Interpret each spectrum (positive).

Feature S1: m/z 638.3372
223.0520 7 C11H12O3P+
271.2065 10 C19H27O+
279.1151 11 C15H20O3P+
335.1778 17
453.1231 15 C21H27O7P2+
509.1849 34 C25H35O7P2+
565.2475 43 C29H43O7P2+
621.3091 100 C33H51O7P2+
622.9426 7
638.3358 11 precursor
Annotation: Best ion formula, uncertain: C33H54NO7P2+. Estimated probability 0.59. RT = 4.8 min.
Chance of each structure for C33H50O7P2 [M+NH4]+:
- CC(C)(C)c1ccc(OP2OCC3(CO2)COP(=O)(Oc2ccc(C(C)(C)C)cc2C(C)(C)C)OC3)c(C(C)(C)C)c1 (0.39)
- not listed (0.61)

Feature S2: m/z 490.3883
83.0860 6 C6H11+
100.1127 58 C6H14N+
113.0662 4
371.2394 23
391.2858 5 C24H39O4+
473.2966 6
473.3194 7
473.4169 9
488.8082 4
490.3888 100 precursor
Annotation: Ion C30H52NO4+, likely [M+H]+ of C30H51NO4; structure open. A better scan would help confirm this. Estimated probability 0.89. RT = 5.0 min

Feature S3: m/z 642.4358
105.0698 15 C8H9+
385.2950 5 C22H41O5+
505.3523 7 C30H49O6+
589.4825 5
625.4107 100 C38H57O7+
642.4392 54 precursor
Annotation: Best ion formula, uncertain: C38H60NO7+. Estimated probability 0.51. RT = 5.0 min.
Chance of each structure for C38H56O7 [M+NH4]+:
- CCCCCCCCCCCCCCCC(=O)OCC(O)C1OC(c2ccc(C)cc2)OC2COC(c3ccc(C)cc3)OC21 (in silico) (0.10)
- not listed (0.90)

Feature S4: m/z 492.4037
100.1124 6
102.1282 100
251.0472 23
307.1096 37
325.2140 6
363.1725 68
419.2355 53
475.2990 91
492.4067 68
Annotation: Fragments with one fitting formula: 102.1282 C6H16N+, 100.1124 C6H14N+. RT = 5.1 min

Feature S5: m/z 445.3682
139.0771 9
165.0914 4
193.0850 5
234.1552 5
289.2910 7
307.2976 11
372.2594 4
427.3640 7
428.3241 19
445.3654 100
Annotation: Best ion formula, uncertain: C29H49O3+. RT = 5.1 min

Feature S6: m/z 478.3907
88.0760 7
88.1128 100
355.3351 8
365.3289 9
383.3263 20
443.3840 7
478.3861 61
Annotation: Fragments with one fitting formula: 88.1128 C5H14N+, 88.0760 C4H10NO+. Formula candidates: C29H52NO4+ (53% of fragment height). RT = 5.1 min

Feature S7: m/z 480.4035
139.0737 6
289.2829 5
307.3002 9 C21H39O+
417.3722 4 C28H49O2+
427.3574 11 C29H47O2+
443.9765 5
445.3670 100 C29H49O3+
463.3797 26 C29H51O4+
480.3997 20 precursor
Annotation: Ion C29H54NO4+, likely [M+NH4]+ of C29H50O4; structure open. Estimated probability 0.81. RT = 5.1 min.
Chance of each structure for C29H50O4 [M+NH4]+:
- Alpha-Tocospiro A, CC(=O)C1(O)C(C)=C(C)C(=O)C12CCC(C)(CCCC(C)CCCC(C)CCCC(C)C)O2 (0.19)
- CC1=C(C)C(=O)C2(CCC(C)(O)CCCC(C)CCCC(C)CCCC(C)C)OC2(C)C1=O (0.12)
- CC(=O)C12OC(C)(CCCC(C)CCCC(C)CCCC(C)C)CCC1(O)C(=O)C(C)=C2C (0.07)
- not listed (0.62)

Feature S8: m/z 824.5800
184.0730 7 C5H15NO4P+
641.5096 11
765.5023 18
806.5673 30 C46H81NO8P+
824.5764 100 precursor
Annotation: Tentatively the lipid PC 38:5;O (C46H82NO9P, [M+H]+). Estimated probability 0.59. RT = 5.1 min

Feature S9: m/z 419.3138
57.0729 5
71.0877 9
85.1028 9
121.0290 6 C7H5O2+
127.1474 6 C9H19+
149.0237 100 C8H5O3+
275.1666 21
341.1896 6
419.3170 69 precursor
Annotation: Ion formula C26H43O4+; adduct and structure open. A better scan would help confirm this. Estimated probability 0.95. RT = 5.1 min.
Chance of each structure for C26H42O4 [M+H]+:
- 2-(15-methylheptadecoxycarbonyl)benzoic acid, CCC(C)CCCCCCCCCCCCCCOC(=O)c1ccccc1C(=O)O (0.09)
- bis(2,4-dimethylheptyl) benzene-1,2-dicarboxylate, CCCC(C)CC(C)COC(=O)c1ccccc1C(=O)OCC(C)CC(C)CCC (0.05)
- Diisononyl phthalate, CC(C)CCCCCCOC(=O)c1ccccc1C(=O)OCCCCCCC(C)C (0.04)
- not listed (0.82)

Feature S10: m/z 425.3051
57.0717 4
149.0967 3 C10H13O+
205.1580 4 C14H21O+
233.1537 3 C15H21O2+
257.1171 17 C16H17O3+
313.1810 47 C20H25O3+
341.2483 2 C23H33O2+
353.2087 3
369.2417 50 C24H33O3+
425.3069 100 precursor
Annotation: Best ion formula, uncertain: C28H41O3+. Estimated probability 0.72. RT = 5.1 min

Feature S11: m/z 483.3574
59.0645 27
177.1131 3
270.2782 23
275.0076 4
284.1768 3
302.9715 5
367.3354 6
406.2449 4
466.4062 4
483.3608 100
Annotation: Best ion formula, uncertain: C30H47N2O3+. This ion alone may not settle the call. RT = 5.1 min

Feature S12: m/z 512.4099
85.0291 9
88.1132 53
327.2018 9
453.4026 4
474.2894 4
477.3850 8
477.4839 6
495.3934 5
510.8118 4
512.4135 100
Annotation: Fragments with one fitting formula: 88.1132 C5H14N+, 85.0291 C4H5O2+. Formula candidates: C33H54NO3+ (34% of fragment height). RT = 5.1 min

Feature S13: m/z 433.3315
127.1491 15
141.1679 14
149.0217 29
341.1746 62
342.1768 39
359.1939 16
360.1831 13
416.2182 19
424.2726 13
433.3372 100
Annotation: Fragments with one fitting formula: 127.1491 C9H19+. RT = 5.2 min

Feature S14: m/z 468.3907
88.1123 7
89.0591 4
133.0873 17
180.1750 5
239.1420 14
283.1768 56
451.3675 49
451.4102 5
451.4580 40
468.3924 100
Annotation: Best ion formula, uncertain: C24H54NO7+. A better scan would help confirm this. RT = 5.2 min

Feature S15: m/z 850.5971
184.0734 21 C5H15NO4P+
791.5099 4
832.5845 100 C48H83NO8P+
850.5930 96 precursor
Annotation: Probably PC 40:6;O, C48H84NO9P, as [M+H]+. Estimated probability 0.86. RT = 5.3 min

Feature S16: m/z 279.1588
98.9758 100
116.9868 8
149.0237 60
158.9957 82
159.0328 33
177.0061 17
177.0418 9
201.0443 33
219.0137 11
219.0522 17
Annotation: Probably not a sample metabolite as such: calcium adduct ion, CaC10H27N2O4+. Estimated probability 0.73. RT = 5.3 min

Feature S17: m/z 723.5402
540.4747 21 C34H63NNaO2+
664.4677 28 C36H68NNaO6P+
723.5404 100 precursor
Annotation: Tentatively the lipid SM 34:2;O2 (C39H77N2O6P, [M+Na]+). Estimated probability 0.55. RT = 5.3 min

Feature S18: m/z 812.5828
184.0733 23 C5H15NO4P+
794.5718 99 C45H81NO8P+
812.5832 100 precursor
Annotation: Ion C45H83NO9P+, likely [M+H]+ of C45H82NO9P; structure open. Class: Glycerophospholipids. A better scan would help confirm this. Estimated probability 0.81. RT = 5.3 min

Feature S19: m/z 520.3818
108.0471 7 C3H10NOS+
147.1178 6 C11H15+
152.0378 20 C4H10NO3S+
175.1412 8
351.2899 8 C22H39O3+
367.3271 9
368.3415 10
369.3517 100 C27H45+
387.3578 15
520.3762 28
Annotation: Best ion formula, uncertain: C31H54NO3S+. Class: Steroids and steroid derivatives. Estimated probability 0.66. RT = 5.3 min

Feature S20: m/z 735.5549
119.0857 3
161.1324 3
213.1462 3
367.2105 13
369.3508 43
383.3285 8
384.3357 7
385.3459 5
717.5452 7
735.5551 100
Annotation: Precursor loses H2O to 717.5452. Fragments with one fitting formula: 161.1324 C12H17+, 119.0857 C9H11+. RT = 5.3 min

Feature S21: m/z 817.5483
217.1591 22 C15H21O+
219.1751 94 C15H23O+
260.1655 9 C16H22NO2+
346.1776 28 C18H24N3O4+
564.3443 100 C33H46N3O5+
632.3338 28 C36H46N3O7+
688.3961 38 C40H54N3O7+
744.4606 25 C44H62N3O7+
782.5101 43 C48H68N3O6+
817.5478 83 precursor
Annotation: Ion C48H73N4O7+, likely [M+NH4]+ of C48H69N3O7; structure open. Class: Benzene and substituted derivatives. Estimated probability 0.74. RT = 5.3 min.
Chance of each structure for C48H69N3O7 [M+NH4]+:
- CC(C)(C)c1cc(Cn2c(=O)n(Cc3cc(C(C)(C)C)c(O)c(C(C)(C)C)c3)c(=O)n(C(O)c3cc(C(C)(C)C)c(O)c(C(C)(C)C)c3)c2=O)cc(C(C)(C)C)c1O (in silico) (0.12)
- CC(C)(C)c1cc(Cn2c(=O)n(Cc3cc(C(C)(C)C)c(O)c(C(C)(C)C)c3)c(=O)n(Cc3cc(C(C)(C)C)c(O)c(C(C)(C)CO)c3)c2=O)cc(C(C)(C)C)c1O (in silico) (0.04)
- not listed (0.84)

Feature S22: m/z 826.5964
184.0738 19 C5H15NO4P+
808.5854 100 C46H83NO8P+
826.5955 46 precursor
Annotation: Ion C46H85NO9P+, likely [M+H]+ of C46H84NO9P; structure open. Class: Glycerophospholipids. Estimated probability 0.84. RT = 5.3 min

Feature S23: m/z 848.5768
184.0709 1
665.5127 14
789.5004 25 C43H75NaO9P+
830.5620 1
848.5790 100 precursor
Annotation: Probably PC 38:4;O, C46H84NO9P, as [M+Na]+. Estimated probability 0.88. RT = 5.3 min

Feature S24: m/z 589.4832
335.2518 5
369.3499 22 C27H45+
370.3499 9
371.3746 4
383.3304 3 C27H43O+
385.3447 3 C27H45O+
571.4086 3
571.4746 22 C37H63O4+
572.4528 3
589.4797 100 precursor
Annotation: Best ion formula, uncertain: C37H65O5+. RT = 5.3 min

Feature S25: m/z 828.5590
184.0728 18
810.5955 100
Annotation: Best ion formula, uncertain: C48H79NO8P+. Much of the strong signal is not assigned to this ion. RT = 5.5 min

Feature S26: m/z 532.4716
102.1282 40 C6H16N+
175.1499 3
367.3348 10
369.3532 5 C27H45+
385.3484 13 C27H45O+
413.2863 5
514.4109 3
515.4213 6
515.4405 3
532.4731 100 precursor
Annotation: Best ion formula, uncertain: C34H62NO3+. Estimated probability 0.78. RT = 5.5 min

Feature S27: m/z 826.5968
184.0738 20 C5H15NO4P+
808.5851 100 C46H83NO8P+
826.5949 59 precursor
Annotation: Ion C46H85NO9P+, likely [M+H]+ of C46H84NO9P; structure open. Class: Glycerophospholipids. Estimated probability 0.84. RT = 5.5 min

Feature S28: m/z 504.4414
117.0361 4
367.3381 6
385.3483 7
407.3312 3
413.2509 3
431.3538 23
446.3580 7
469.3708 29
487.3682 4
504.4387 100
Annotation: Best ion formula, uncertain: C30H59NNaO3+. This ion alone may not settle the call. RT = 5.5 min

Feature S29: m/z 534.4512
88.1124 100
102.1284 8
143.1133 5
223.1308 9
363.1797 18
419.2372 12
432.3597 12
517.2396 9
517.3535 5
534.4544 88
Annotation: Fragments with one fitting formula: 102.1284 C6H16N+, 88.1124 C5H14N+. Formula candidates: C33H60NO4+ (38% of fragment height). RT = 5.5 min

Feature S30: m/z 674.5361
285.2346 4
337.2776 35 C24H35N+•
339.2901 9 C21H39O3+
369.3517 17 C27H45+
370.3568 8
570.4560 6
621.4884 16 C41H65O4+
639.4971 100 C41H67O5+
657.4124 7
Annotation: Best ion formula, uncertain: C41H72NO6+. Estimated probability 0.87. RT = 5.5 min

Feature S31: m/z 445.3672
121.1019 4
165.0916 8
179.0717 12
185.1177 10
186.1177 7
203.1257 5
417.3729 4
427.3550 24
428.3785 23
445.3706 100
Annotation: Ion formula C29H49O3+; adduct and structure open. A better scan would help confirm this. RT = 5.6 min

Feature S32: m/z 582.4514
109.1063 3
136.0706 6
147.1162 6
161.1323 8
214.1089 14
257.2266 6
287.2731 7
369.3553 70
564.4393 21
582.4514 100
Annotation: Best ion formula, uncertain: C37H60NO4+. This ion alone may not settle the call. RT = 5.6 min

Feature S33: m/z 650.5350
337.2759 5 C21H37O3+
597.4859 28 C39H65O4+
615.4969 100 C39H67O5+
650.5367 14 precursor
Annotation: Ion C39H72NO6+, likely [M+NH4]+ of C39H68O6; structure open. Estimated probability 0.88. RT = 5.6 min

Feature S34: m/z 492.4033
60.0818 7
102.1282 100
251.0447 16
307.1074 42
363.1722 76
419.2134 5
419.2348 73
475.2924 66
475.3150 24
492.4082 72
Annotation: Fragments with one fitting formula: 102.1282 C6H16N+, 60.0818 C3H10N+. RT = 5.6 min

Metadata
Source: Rattus norvegicus
Run details: material: plasma; time: 52 weeks of diet; method: reversed phase LC-QTOF; treatment: caloric restriction 40%; feeding state: Fast; genotype: low capacity runner
Data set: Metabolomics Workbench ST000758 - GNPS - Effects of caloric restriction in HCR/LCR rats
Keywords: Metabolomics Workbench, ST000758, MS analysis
